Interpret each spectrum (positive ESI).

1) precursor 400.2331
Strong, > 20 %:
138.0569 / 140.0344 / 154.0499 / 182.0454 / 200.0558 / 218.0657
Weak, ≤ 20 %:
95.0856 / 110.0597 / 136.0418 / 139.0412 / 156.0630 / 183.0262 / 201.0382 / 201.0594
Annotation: Fragments with one fitting formula: 140.0344 C6H6NO3+, 95.0856 C7H11+. RT = 6.2 min

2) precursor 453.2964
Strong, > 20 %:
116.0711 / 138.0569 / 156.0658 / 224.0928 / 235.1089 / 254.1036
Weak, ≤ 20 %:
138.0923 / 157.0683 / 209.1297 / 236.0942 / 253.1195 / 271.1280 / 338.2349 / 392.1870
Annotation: Fragments with one fitting formula: 156.0658 C7H10NO3+, 138.0923 C8H12NO+, 116.0711 C5H10NO2+. RT = 6.1 min

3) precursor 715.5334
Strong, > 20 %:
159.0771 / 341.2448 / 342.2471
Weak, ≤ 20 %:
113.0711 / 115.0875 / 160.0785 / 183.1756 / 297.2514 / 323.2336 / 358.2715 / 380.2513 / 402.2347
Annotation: Fragments with one fitting formula: 159.0771 C6H11N2O3+, 113.0711 C5H9N2O+. RT = 6.0 min

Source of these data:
Acquired on: maXis
Study design: Crude synthetic mixtures of N-acyl amides, made with fatty acids of different chain lengths and unsaturation, were analysed by LC-MS/MS. The spectra serve as reference standards for reverse metabolomics searches of public datasets. There is no biological comparison.
Method: LC-MS/MS positive mode, maXis Q-ToF
Material: synthetic N-acyl amide mixture from C12:0 fatty acid
Run type: standard
Dataset: Synthetic mixtures of acyl amides
Tags: acyl amides, lipid
